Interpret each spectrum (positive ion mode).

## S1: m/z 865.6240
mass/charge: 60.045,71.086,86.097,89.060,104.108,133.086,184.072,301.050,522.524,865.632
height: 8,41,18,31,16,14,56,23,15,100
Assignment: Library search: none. No confident formula. Small ions: 133.086 C6H13O3+, 104.108 C5H14NO+, 89.060 C4H9O2+, 86.097 C5H12N+, 71.086 C5H11+, 60.045 C2H6NO+.

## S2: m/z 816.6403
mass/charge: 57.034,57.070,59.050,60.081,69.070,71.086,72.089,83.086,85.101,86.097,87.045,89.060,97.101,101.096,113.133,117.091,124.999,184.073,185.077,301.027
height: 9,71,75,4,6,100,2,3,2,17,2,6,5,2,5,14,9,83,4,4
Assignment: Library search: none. No confident formula. Small ions: 117.091 C6H13O2+, 89.060 C4H9O2+, 86.097 C5H12N+, 71.086 C5H11+, 69.070 C5H9+, 59.050 C3H7O+, 57.070 C4H9+, 57.034 C3H5O+.

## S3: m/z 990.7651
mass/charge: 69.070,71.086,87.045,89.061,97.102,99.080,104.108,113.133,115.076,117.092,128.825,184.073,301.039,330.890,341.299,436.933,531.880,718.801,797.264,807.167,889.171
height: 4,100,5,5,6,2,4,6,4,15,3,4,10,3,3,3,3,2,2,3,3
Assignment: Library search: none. No confident formula. Small ions: 117.092 C6H13O2+, 113.133 C8H17+, 97.102 C7H13+, 87.045 C4H7O2+, 71.086 C5H11+.

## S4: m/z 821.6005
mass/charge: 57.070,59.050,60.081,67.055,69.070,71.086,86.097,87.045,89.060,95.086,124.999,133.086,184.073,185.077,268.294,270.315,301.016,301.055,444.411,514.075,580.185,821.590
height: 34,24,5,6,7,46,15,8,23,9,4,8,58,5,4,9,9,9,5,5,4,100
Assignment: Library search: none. No confident formula. Small ions: 133.086 C6H13O3+, 95.086 C7H11+, 89.060 C4H9O2+, 87.045 C4H7O2+, 86.097 C5H12N+, 71.086 C5H11+, 69.070 C5H9+, 67.055 C5H7+, 60.081 C3H10N+, 59.050 C3H7O+, 57.070 C4H9+.

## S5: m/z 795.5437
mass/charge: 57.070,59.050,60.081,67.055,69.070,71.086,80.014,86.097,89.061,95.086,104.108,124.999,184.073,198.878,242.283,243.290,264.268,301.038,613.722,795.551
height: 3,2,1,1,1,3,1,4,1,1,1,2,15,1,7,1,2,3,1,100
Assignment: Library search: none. No confident formula. Small ions: 104.108 C5H14NO+, 95.086 C7H11+, 86.097 C5H12N+, 80.014 C4H2NO+, 71.086 C5H11+, 69.070 C5H9+, 67.055 C5H7+, 60.081 C3H10N+, 59.050 C3H7O+, 57.070 C4H9+.

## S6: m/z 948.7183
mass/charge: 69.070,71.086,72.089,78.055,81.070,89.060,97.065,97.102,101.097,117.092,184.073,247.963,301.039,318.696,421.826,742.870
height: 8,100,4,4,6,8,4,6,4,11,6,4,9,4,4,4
ann: C5H9+,C5H11+,-,-,C6H9+,C4H9O2+,C6H9O+,C7H13+,-,C6H13O2+,-,-,-,-,-,-
Assignment: Ion formula probably C48H102NO16+. (p = 0.61).
Chance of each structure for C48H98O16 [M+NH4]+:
CCCCCCCCCCCCCCCCCCOCCOCCOCCOCCOCCOCCOCCOCCOCCOCCOCCOCCOCCOCCOCCO: 7%
CCCCCCCCCCCCCCCCOCCOCCOCCOCCOCCOCCOCCOCCOCCOCCOCCOCCOCCOCCOCCOCC (in silico): 5%
not listed: 88%

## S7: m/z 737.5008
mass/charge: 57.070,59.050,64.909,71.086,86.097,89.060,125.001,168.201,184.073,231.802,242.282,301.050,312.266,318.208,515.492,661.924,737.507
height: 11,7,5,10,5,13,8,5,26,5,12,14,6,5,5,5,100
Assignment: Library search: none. No confident formula. Small ions: 89.060 C4H9O2+, 86.097 C5H12N+, 71.086 C5H11+, 57.070 C4H9+.

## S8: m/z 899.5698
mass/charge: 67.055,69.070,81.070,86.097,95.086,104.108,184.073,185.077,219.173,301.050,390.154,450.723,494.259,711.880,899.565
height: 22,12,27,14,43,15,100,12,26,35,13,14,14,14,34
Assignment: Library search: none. No confident formula. Small ions: 104.108 C5H14NO+, 95.086 C7H11+, 86.097 C5H12N+, 81.070 C6H9+, 69.070 C5H9+, 67.055 C5H7+.

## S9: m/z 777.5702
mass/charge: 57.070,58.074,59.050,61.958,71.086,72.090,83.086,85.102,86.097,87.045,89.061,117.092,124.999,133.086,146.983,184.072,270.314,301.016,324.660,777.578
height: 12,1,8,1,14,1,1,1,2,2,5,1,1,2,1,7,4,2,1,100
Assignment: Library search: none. No confident formula. Small ions: 133.086 C6H13O3+, 117.092 C6H13O2+, 87.045 C4H7O2+, 86.097 C5H12N+, 83.086 C6H11+, 71.086 C5H11+, 59.050 C3H7O+, 57.070 C4H9+.

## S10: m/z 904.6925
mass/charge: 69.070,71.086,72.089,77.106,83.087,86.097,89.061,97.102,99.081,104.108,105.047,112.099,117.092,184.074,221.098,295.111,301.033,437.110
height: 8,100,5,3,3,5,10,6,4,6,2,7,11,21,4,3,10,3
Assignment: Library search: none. No confident formula. Small ions: 117.092 C6H13O2+, 104.108 C5H14NO+, 97.102 C7H13+, 71.086 C5H11+, 69.070 C5H9+.

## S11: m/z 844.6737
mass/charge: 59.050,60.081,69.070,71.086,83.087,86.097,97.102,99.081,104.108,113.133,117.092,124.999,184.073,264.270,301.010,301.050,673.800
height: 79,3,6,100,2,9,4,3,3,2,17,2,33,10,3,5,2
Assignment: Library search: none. No confident formula. Small ions: 117.092 C6H13O2+, 86.097 C5H12N+, 71.086 C5H11+, 69.070 C5H9+, 59.050 C3H7O+.

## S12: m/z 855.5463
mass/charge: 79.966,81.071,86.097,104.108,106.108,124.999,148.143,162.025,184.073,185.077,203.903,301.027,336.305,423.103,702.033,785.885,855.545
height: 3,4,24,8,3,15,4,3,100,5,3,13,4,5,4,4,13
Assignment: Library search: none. No confident formula. Small ions: 104.108 C5H14NO+, 86.097 C5H12N+.

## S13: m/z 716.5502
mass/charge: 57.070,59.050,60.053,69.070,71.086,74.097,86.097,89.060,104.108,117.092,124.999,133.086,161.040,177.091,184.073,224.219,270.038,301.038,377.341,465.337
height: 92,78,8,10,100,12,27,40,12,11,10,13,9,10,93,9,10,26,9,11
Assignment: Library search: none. No confident formula. Small ions: 133.086 C6H13O3+, 117.092 C6H13O2+, 104.108 C5H14NO+, 89.060 C4H9O2+, 86.097 C5H12N+, 74.097 C4H12N+, 71.086 C5H11+, 69.070 C5H9+, 59.050 C3H7O+, 57.070 C4H9+.

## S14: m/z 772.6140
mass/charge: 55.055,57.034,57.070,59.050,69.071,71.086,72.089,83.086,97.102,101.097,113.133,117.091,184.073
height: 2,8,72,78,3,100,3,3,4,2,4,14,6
ann: -,C3H5O+,C4H9+,C3H7O+,-,C5H11+,-,-,-,-,C8H17+,C6H13O2+,-
Assignment: C40H86NO12+; most likely C40H82O12 as [M+NH4]+. No structure assigned. Class: Organooxygen compounds. (p = 0.82).

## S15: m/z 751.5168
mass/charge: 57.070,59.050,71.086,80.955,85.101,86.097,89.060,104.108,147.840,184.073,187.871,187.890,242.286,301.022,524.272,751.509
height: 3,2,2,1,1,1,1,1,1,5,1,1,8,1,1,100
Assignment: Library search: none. No confident formula. Small ions: 104.108 C5H14NO+, 89.060 C4H9O2+, 86.097 C5H12N+, 85.101 C6H13+, 71.086 C5H11+, 57.070 C4H9+.

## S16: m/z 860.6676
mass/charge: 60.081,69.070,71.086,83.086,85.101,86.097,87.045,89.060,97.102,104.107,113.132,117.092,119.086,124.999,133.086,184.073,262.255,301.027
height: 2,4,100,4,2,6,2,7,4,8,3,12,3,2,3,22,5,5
ann: -,C5H9+,C5H11+,-,-,-,-,C4H9O2+,C7H13+,-,-,C6H13O2+,-,-,-,C9H12O4+•,-,-
Assignment: Ion formula probably C44H94NO14+. The call may need more than this one scan. (p = 0.55).

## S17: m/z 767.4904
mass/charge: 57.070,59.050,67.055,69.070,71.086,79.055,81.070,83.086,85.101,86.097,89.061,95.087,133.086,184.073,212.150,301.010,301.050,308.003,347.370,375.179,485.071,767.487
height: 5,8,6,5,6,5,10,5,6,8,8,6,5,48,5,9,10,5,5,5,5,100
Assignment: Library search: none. No confident formula. Small ions: 133.086 C6H13O3+, 86.097 C5H12N+, 85.101 C6H13+, 83.086 C6H11+, 81.070 C6H9+, 79.055 C6H7+, 71.086 C5H11+, 69.070 C5H9+, 67.055 C5H7+, 59.050 C3H7O+, 57.070 C4H9+.

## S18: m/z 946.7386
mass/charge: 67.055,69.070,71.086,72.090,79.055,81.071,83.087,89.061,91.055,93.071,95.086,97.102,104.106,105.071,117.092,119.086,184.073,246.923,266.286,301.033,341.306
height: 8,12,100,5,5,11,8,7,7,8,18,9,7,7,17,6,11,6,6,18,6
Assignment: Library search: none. No confident formula. Small ions: 119.086 C9H11+, 117.092 C6H13O2+, 104.106 C5H14NO+, 97.102 C7H13+, 95.086 C7H11+, 91.055 C7H7+, 79.055 C6H7+, 71.086 C5H11+, 69.070 C5H9+, 67.055 C5H7+.

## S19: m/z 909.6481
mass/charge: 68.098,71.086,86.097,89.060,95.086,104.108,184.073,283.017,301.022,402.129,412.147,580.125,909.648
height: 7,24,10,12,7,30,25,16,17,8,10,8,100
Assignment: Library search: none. No confident formula. Small ions: 104.108 C5H14NO+, 95.086 C7H11+, 89.060 C4H9O2+, 86.097 C5H12N+, 71.086 C5H11+.

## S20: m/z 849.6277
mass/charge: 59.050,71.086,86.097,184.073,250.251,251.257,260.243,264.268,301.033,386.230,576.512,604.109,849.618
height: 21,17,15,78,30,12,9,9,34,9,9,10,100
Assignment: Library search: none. No confident formula. Small ions: 86.097 C5H12N+, 71.086 C5H11+, 59.050 C3H7O+.

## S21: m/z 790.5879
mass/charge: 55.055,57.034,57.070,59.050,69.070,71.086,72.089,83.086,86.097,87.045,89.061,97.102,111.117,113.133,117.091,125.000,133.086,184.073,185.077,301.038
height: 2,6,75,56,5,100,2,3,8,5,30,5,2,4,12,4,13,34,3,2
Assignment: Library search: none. No confident formula. Small ions: 117.091 C6H13O2+, 86.097 C5H12N+, 71.086 C5H11+, 59.050 C3H7O+, 57.070 C4H9+, 57.034 C3H5O+.

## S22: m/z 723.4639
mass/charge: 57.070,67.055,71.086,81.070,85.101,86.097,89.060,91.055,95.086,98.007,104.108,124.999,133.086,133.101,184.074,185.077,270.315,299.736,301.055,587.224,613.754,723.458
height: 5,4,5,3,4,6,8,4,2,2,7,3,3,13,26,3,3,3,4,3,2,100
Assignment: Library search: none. No confident formula. Small ions: 133.101 C10H13+, 133.086 C6H13O3+, 104.108 C5H14NO+, 95.086 C7H11+, 91.055 C7H7+, 89.060 C4H9O2+, 86.097 C5H12N+, 85.101 C6H13+, 81.070 C6H9+, 71.086 C5H11+, 67.055 C5H7+, 57.070 C4H9+.

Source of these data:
Organism listed for the study: Rattus norvegicus
MS platform: Thermo Q Exactive HF-X Orbitrap
Run details: method: positive ion mode, reversed phase HSS T3; material: Rat H9C2 cell line; chromatography: Reversed phase; ACQUITY UPLC HSS T3 (100 x 2.1mm,1.8um)
Project: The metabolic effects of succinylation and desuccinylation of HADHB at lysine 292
